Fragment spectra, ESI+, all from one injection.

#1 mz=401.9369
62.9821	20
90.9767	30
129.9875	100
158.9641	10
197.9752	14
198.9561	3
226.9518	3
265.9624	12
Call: Reads as inorganic or metal-containing ion. tR 567 s.

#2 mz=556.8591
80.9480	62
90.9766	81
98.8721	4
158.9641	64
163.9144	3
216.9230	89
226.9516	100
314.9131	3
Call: Reads as inorganic or metal-containing ion. tR 568 s.

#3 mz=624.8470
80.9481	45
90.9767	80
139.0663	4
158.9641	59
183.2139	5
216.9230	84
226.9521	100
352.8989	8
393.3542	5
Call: Reads as inorganic or metal-containing ion. tR 570 s.

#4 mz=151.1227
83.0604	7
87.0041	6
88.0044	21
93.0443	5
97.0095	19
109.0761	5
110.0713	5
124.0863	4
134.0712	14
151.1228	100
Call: Precursor loses C3H6 to 109.0761, C5H8 to 83.0604. Best ion formula, uncertain: C9H15N2+. This spectrum alone may not be enough to confirm it. tR 567 s.

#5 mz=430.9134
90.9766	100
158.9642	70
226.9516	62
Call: Probably not a sample metabolite as such: salt cluster ion, C6H6O12Na7+. tR 564 s.

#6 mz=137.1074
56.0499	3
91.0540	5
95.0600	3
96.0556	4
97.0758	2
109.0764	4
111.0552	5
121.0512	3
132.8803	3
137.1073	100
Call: Precursor loses C2H4 to 109.0764, C3H6 to 95.0600. Peaks explained: 109.0764 C6H9N2+, 91.0540 C7H7+. C8H13N2+; most likely C8H12N2 as [M+H]+. No structure assigned. tR 567 s.

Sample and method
MS platform: Q Exactive
Run type: blank
Method: C18 RP UHPLC positive, Q Exactive
Title: Neurogerm Core buffer-stored samples.
Keywords: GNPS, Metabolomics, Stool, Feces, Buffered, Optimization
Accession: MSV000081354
